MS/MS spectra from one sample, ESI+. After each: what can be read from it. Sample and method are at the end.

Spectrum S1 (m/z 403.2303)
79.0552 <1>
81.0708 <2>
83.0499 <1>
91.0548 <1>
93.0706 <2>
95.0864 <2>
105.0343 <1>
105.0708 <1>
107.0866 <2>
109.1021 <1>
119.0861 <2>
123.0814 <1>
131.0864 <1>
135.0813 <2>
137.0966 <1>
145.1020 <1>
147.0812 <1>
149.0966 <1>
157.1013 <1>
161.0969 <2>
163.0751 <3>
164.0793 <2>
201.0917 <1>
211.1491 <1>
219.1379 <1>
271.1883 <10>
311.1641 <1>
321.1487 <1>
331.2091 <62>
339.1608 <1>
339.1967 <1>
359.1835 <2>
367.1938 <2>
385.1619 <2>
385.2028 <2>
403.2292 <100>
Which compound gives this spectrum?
Precursor loses C5H8O4 to 271.1883. RT 415 s.

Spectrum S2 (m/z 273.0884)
81.0706 <3>
91.0548 <5> <C7H7+>
93.0704 <3>
95.0497 <5> <C6H7O+>
98.9848 <11> <H4O4P+>
105.0703 <3>
107.0496 <9> <C7H7O+>
107.0861 <4>
115.0547 <10> <C9H7+>
117.0702 <22> <C9H9+>
119.0860 <4>
121.1014 <3>
131.0857 <4>
135.0803 <5> <C9H11O+>
143.0856 <3>
144.0446 <4>
145.1015 <4>
150.0915 <4>
157.1012 <4>
159.1172 <3>
171.1177 <3>
175.0156 <80> <C6H8O4P+>
187.0156 <93> <C7H8O4P+>
197.0359 <4>
205.0261 <11> <C7H10O5P+>
212.2011 <10>
213.1274 <3>
213.1638 <4>
215.0469 <100> <C9H12O4P+>
227.1067 <4>
227.1433 <4>
238.1524 <3>
255.0994 <4>
255.1392 <9>
255.1751 <3>
273.0876 <6> <C12H18O5P+ precursor>
Identity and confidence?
Tentative composition C12H18O5P+. RT 437 s.

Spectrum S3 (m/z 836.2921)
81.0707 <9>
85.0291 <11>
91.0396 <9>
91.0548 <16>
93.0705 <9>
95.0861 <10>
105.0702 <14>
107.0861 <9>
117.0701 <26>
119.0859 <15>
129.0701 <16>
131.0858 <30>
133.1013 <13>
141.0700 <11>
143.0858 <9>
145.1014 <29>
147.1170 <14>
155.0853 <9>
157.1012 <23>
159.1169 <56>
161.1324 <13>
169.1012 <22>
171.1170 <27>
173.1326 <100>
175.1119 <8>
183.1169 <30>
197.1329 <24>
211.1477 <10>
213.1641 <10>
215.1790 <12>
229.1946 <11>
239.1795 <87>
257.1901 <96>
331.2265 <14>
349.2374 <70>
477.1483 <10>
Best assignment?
Fragments with one fitting formula: 173.1326 C13H17+, 171.1170 C13H15+, 169.1012 C13H13+, 161.1324 C12H17+, 159.1169 C12H15+, 157.1012 C12H13+, 147.1170 C11H15+, 145.1014 C11H13+, 143.0858 C11H11+, 141.0700 C11H9+, 133.1013 C10H13+, 131.0858 C10H11+, 129.0701 C10H9+, 119.0859 C9H11+, 117.0701 C9H9+, 107.0861 C8H11+, 105.0702 C8H9+, 95.0861 C7H11+, 93.0705 C7H9+, 91.0548 C7H7+, 91.0396 C3H7O3+, 85.0291 C4H5O2+, 81.0707 C6H9+. Possible markers: 91.0548 (benzyl or tropylium). RT 493 s.

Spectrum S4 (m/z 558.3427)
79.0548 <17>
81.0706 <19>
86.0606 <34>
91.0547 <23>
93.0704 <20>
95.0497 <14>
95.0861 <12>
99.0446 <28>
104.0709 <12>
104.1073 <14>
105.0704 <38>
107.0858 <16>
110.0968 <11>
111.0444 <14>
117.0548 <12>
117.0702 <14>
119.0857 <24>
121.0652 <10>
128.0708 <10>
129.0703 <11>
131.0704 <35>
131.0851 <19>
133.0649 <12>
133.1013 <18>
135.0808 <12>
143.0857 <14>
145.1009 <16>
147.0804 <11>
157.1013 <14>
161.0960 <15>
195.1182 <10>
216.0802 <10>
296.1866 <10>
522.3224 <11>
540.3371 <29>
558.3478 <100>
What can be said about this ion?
Candidate ion formulas, none certain: C32H48NO7+, score 0.78. Under C32H48NO7+: fragments: 522.3224 C32H44NO5+, 296.1866 C16H26NO4+, 195.1182 C15H15+, 161.0960 C11H13O+, 157.1013 C12H13+, 147.0804 C10H11O+, 145.1009 C11H13+, 143.0857 C11H11+, 135.0808 C9H11O+, 133.1013 C10H13+, 133.0649 C9H9O+, 131.0851 C10H11+, 131.0704 C6H11O3+, 129.0703 C10H9+, 128.0708 C6H10NO2+, 121.0652 C8H9O+, 119.0857 C9H11+, 117.0702 C9H9+, 117.0548 C5H9O3+, 111.0444 C6H7O2+, 110.0968 C7H12N+, 107.0858 C8H11+, 105.0704 C8H9+, 104.1073 C5H14NO+, 104.0709 C4H10NO2+, 99.0446 C5H7O2+, 95.0861 C7H11+, 95.0497 C6H7O+, 93.0704 C7H9+, 91.0547 C7H7+, 86.0606 C4H8NO+, 81.0706 C6H9+, 79.0548 C6H7+. Precursor loses 2 H2O to 522.3224. RT 457 s.

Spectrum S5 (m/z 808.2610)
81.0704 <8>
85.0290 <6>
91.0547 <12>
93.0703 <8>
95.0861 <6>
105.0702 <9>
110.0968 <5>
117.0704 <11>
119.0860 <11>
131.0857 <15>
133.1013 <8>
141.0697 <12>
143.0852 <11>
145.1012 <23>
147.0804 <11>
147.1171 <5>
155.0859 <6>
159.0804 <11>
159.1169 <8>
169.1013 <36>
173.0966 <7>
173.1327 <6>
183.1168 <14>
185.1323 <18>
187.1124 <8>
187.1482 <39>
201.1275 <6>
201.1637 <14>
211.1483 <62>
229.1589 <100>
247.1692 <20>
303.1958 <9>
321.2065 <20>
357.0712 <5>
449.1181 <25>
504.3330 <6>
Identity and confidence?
Fragments with one fitting formula: 173.1327 C13H17+, 169.1013 C13H13+, 159.1169 C12H15+, 155.0859 C12H11+, 147.1171 C11H15+, 145.1012 C11H13+, 133.1013 C10H13+, 131.0857 C10H11+, 119.0860 C9H11+, 117.0704 C9H9+, 110.0968 C7H12N+, 105.0702 C8H9+, 95.0861 C7H11+, 93.0703 C7H9+, 91.0547 C7H7+, 85.0290 C4H5O2+, 81.0704 C6H9+. RT 439 s.

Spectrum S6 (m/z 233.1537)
81.0705 <21> <C6H9+>
83.0498 <10> <C5H7O+>
91.0549 <10> <C7H7+>
93.0703 <10> <C7H9+>
105.0704 <12> <C8H9+>
107.0859 <11> <C8H11+>
109.0652 <18> <C7H9O+>
119.0495 <52> <C8H7O+>
119.0858 <15> <C9H11+>
123.0806 <13> <C8H11O+>
127.0756 <11> <C7H11O2+>
131.0857 <20> <C10H11+>
133.1014 <15> <C10H13+>
135.0805 <11> <C9H11O+>
145.1013 <26> <C11H13+>
147.1169 <10> <C11H15+>
149.0598 <17> <C9H9O2+>
149.0960 <7> <C10H13O+>
157.1013 <10> <C12H13+>
159.0803 <10> <C11H11O+>
159.1170 <16> <C12H15+>
171.1170 <7> <C13H15+>
173.0963 <26> <C12H13O+>
173.1326 <56> <C13H17+>
175.0759 <7> <C11H11O2+>
175.1121 <17> <C12H15O+>
187.1120 <16> <C13H15O+>
187.1482 <16> <C14H19+>
191.1067 <9> <C12H15O2+>
191.1431 <53> <C13H19O+>
192.1384 <100>
197.1326 <30> <C15H17+>
205.1218 <13>
215.1074 <21>
215.1429 <50> <C15H19O+>
233.1533 <87> <C15H21O2+ precursor>
What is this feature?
Ion formula C15H21O2+; adduct and structure open. RT 484 s.

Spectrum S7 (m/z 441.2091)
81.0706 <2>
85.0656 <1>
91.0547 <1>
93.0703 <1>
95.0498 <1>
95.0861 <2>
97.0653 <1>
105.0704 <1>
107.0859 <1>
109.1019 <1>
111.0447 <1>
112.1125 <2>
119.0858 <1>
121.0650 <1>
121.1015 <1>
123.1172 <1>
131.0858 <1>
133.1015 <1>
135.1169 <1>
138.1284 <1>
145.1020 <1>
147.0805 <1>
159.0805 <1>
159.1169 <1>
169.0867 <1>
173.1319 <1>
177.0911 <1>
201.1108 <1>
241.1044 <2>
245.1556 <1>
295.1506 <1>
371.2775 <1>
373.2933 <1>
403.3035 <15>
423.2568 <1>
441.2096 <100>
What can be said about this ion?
Tentative composition C20H34NaO9+. This ion alone may not settle the call. RT 469 s.

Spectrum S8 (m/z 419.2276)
81.0706 <3>
83.0496 <8> <C5H7O+>
93.0705 <4>
95.0498 <3>
95.0861 <3>
101.0602 <36> <C5H9O2+>
105.0704 <3>
107.0857 <5> <C8H11+>
109.0653 <3>
111.0444 <59> <C6H7O2+>
111.0811 <3>
119.0860 <4>
121.0651 <2>
121.1010 <2>
123.0808 <3>
125.0600 <3>
129.0548 <78> <C6H9O3+>
133.1013 <3>
135.0804 <4> <C9H11O+>
137.0961 <2>
145.1013 <2>
147.0654 <60> <C6H11O4+>
149.0964 <2>
157.1015 <3>
171.1175 <2>
173.0961 <3>
173.1327 <2>
183.1017 <17> <C10H15O3+>
201.1122 <100> <C10H17O4+>
203.1068 <3>
233.1542 <3>
311.1482 <2>
329.1615 <4>
355.1896 <3>
401.1916 <3>
401.2333 <3>
What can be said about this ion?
Tentatively (AA-BD)2 linear, O=C(O)CCCCC(=O)OCCCCOC(=O)CCCCC(=O)OCCCCO (C20H34O9, [M+H]+). RT 444 s.
Ranked candidates for C20H34O9 [M+H]+: (AA-BD)2 linear, O=C(O)CCCCC(=O)OCCCCOC(=O)CCCCC(=O)OCCCCO, p=0.60 | other, p=0.40

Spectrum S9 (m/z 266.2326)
81.0706 <1>
93.0705 <1>
95.0862 <1>
97.1018 <7> <C7H13+>
99.0810 <2>
101.0966 <6> <C6H13O+>
107.0860 <1>
109.0651 <1>
115.0757 <1>
115.1121 <77> <C7H15O+ (piece *C(C)COCCCC)>
117.0914 <52> <C6H13O2+ (piece *CC(C)OCC(C)O)>
123.0806 <1>
133.1013 <1>
135.1018 <2>
173.1538 <100> <C10H21O2+ (piece *C(C)COC(C)COCCCC)>
175.1334 <4>
191.1071 <3>
203.1433 <2>
225.0424 <2>
225.0616 <6>
227.0401 <12>
229.0197 <3>
231.1378 <3>
231.1951 <2>
248.1338 <1>
248.1683 <2>
249.1120 <1>
249.1514 <3>
249.2062 <60> <C13H29O4+>
Best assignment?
Likely Tri(propylene glycol) butyl ether, CCCCOCC(C)OCC(C)OCC(C)O (C13H28O4, [M+NH4]+). Class: Organooxygen compounds. RT 485 s.
Ranked candidates for C13H28O4 [M+NH4]+: Tri(propylene glycol) butyl ether, CCCCOCC(C)OCC(C)OCC(C)O, p=0.70 | 3-[3-(3-butoxypropoxy)propoxy]propan-1-ol, CCCCOCCCOCCCOCCCO, p=0.08 | other, p=0.22

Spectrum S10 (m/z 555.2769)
81.0705 <13> <C6H9+>
83.0861 <5> <C6H11+>
93.0704 <4> <C7H9+>
95.0861 <13> <C7H11+>
97.1016 <4> <C7H13+>
105.0702 <3>
107.0861 <3>
109.0654 <3>
109.1016 <10> <C8H13+>
121.1017 <4> <C9H13+>
123.1169 <10> <C9H15+>
126.0222 <100> <C2H8NO3S+>
133.1013 <4> <C10H13+>
135.1170 <4>
137.1326 <4> <C10H17+>
147.1170 <4> <C11H15+>
149.1325 <4> <C11H17+>
151.1482 <4>
153.1279 <3>
161.1328 <5> <C12H17+>
163.1482 <4>
165.1636 <3>
259.2419 <10> <C19H31+>
264.1269 <5> <C11H22NO4S+>
277.2530 <19> <C19H33O+>
278.1417 <12> <C18H18N2O+•>
290.1419 <6>
292.1589 <4>
304.1582 <4> <C14H26NO4S+>
306.1732 <4>
320.1897 <8> <C15H30NO4S+>
384.2562 <6>
402.2675 <62> <C21H40NO4S+>
412.2517 <5> <C22H38NO4S+>
430.2615 <5>
555.2812 <8> <C24H47N2O8S2+ precursor>
Which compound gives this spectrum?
Likely formula C24H46N2O8S2 ([M+H]+, ion C24H47N2O8S2+). RT 422 s.

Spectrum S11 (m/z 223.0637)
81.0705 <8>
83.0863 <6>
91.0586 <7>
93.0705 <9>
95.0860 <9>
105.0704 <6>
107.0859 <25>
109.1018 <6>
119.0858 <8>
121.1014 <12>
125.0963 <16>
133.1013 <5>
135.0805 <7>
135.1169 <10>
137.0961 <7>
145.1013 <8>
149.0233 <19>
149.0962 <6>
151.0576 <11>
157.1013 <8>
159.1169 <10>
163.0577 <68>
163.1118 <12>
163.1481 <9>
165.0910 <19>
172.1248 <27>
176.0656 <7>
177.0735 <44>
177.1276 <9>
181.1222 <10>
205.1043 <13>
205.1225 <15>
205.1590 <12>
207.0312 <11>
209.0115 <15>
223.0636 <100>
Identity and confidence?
Fragments with one fitting formula: 135.0805 C9H11O+, 125.0963 C8H13O+, 119.0858 C9H11+, 107.0859 C8H11+, 105.0704 C8H9+, 95.0860 C7H11+, 93.0705 C7H9+, 83.0863 C6H11+, 81.0705 C6H9+. RT 484 s.

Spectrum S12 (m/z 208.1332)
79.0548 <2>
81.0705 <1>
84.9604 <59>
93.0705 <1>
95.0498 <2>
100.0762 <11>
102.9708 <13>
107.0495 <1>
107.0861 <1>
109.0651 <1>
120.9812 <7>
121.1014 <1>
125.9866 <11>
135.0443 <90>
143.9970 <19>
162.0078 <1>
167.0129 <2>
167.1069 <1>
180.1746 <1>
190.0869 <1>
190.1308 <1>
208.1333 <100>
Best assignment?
Ion formula C12H18NO2+; adduct and structure open. RT 442 s.

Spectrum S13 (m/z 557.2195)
81.0706 <2>
93.0706 <2> <C7H9+>
95.0497 <2>
95.0859 <2>
102.0556 <6>
103.0758 <8> <C5H11O2+>
105.0707 <1>
107.0860 <1>
109.0264 <1>
109.0650 <1>
109.1018 <2>
110.0967 <4>
111.1001 <2>
117.0912 <3> <C6H13O2+>
127.0375 <2>
131.0704 <50> <C6H11O3+ (piece *C(C)OC(=O)CC(C)O)>
133.1010 <1>
137.0608 <1>
145.1010 <1>
147.0796 <1>
147.1171 <2>
149.0976 <1>
171.1172 <1>
189.1121 <2> <C9H17O4+>
192.1381 <2>
193.1426 <1>
195.0629 <32> <C8H12NaO4+>
213.0739 <11> <C8H14NaO5+>
281.0995 <48> <C12H18NaO6+>
299.1103 <19> <C12H20NaO7+>
367.1364 <26> <C16H24NaO8+>
367.1790 <2>
385.1475 <14> <C16H26NaO9+>
453.1738 <9> <C20H30NaO10+>
471.1836 <8> <C20H32NaO11+>
557.2203 <100> <C24H38NaO13+ precursor>
Annotation?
Likely CC(O)CC(=O)OC(C)CC(=O)OC(C)CC(=O)OC(C)CC(=O)OC(C)CC(=O)OC(C)CC(=O)O (C24H38O13, [M+Na]+). RT 477 s.
Ranked candidates for C24H38O13 [M+Na]+: CC(O)CC(=O)OC(C)CC(=O)OC(C)CC(=O)OC(C)CC(=O)OC(C)CC(=O)OC(C)CC(=O)O, p=0.73 | other, p=0.27

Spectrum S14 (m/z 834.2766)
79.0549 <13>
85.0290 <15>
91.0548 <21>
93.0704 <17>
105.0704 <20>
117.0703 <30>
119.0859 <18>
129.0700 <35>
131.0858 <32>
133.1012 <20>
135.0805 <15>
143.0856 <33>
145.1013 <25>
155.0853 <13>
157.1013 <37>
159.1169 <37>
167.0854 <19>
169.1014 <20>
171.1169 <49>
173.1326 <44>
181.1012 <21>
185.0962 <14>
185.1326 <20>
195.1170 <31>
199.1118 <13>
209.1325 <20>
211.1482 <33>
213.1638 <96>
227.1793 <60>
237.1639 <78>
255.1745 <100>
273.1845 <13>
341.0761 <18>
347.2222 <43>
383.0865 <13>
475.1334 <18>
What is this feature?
Fragments with one fitting formula: 173.1326 C13H17+, 171.1169 C13H15+, 169.1014 C13H13+, 159.1169 C12H15+, 157.1013 C12H13+, 145.1013 C11H13+, 143.0856 C11H11+, 135.0805 C9H11O+, 133.1012 C10H13+, 131.0858 C10H11+, 129.0700 C10H9+, 119.0859 C9H11+, 117.0703 C9H9+, 105.0704 C8H9+, 93.0704 C7H9+, 91.0548 C7H7+, 85.0290 C4H5O2+, 79.0549 C6H7+. Possible markers: 91.0548 (benzyl or tropylium). RT 483 s.

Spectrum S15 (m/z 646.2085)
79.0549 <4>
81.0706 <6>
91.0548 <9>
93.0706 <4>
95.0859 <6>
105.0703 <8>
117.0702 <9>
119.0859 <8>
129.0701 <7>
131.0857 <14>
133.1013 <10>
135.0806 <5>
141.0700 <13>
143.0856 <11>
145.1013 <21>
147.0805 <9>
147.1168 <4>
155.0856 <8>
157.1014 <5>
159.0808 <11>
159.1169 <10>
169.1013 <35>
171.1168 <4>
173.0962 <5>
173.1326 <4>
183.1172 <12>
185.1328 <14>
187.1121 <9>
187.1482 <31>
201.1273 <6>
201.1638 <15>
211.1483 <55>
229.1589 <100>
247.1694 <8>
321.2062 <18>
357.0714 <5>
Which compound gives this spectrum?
Candidate ion formulas, none certain: C38H32NO9+, score 0.15. Fragments with one fitting formula: 169.1013 C13H13+, 159.1169 C12H15+, 155.0856 C12H11+, 147.0805 C10H11O+, 145.1013 C11H13+, 143.0856 C11H11+, 141.0700 C11H9+, 133.1013 C10H13+, 131.0857 C10H11+, 129.0701 C10H9+, 119.0859 C9H11+, 117.0702 C9H9+, 105.0703 C8H9+, 95.0859 C7H11+, 91.0548 C7H7+, 81.0706 C6H9+. RT 486 s.

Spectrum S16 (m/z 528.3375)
81.0704 <3>
85.0654 <2>
86.0971 <4>
89.0604 <2>
93.0702 <2>
95.0861 <2>
98.0969 <3>
99.0446 <1>
99.0808 <1>
103.0758 <14> <C5H11O2+>
107.0861 <1>
109.0654 <2>
115.0758 <2>
117.0914 <9> <C6H13O2+>
119.0861 <2>
123.0808 <2>
129.0701 <1>
131.0705 <100> <C6H11O3+>
133.1011 <1>
145.1015 <2>
171.1156 <1>
172.1121 <15> <C12H14N+>
172.1338 <2>
173.1159 <9>
174.1279 <3>
175.1327 <5> <C9H19O3+>
182.1545 <7> <C11H20NO+>
184.1126 <2>
185.1158 <2>
189.1124 <4>
192.1385 <4>
224.1279 <1>
229.1435 <3>
233.1759 <2>
298.2006 <2>
326.1945 <2>
Annotation?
Likely formula C24H46O11 ([M+NH4]+, ion C24H50NO11+). RT 474 s.

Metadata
Source given for the study: environmental samples
MS platform: Q Exactive
Preparation in this study: Seawater dissolved organic matter extracted on PPL solid-phase cartridges; analysed by LC-MS/MS on a Q Exactive.
This injection: material: seawater dissolved organic matter (PPL extract); setting: coastal survey (SMART); extract: PPL solid phase extraction
Title: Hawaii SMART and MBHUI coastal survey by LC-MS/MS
Tags: DOM, Hawaii, Non-targeted LC-MS/MS
Accession: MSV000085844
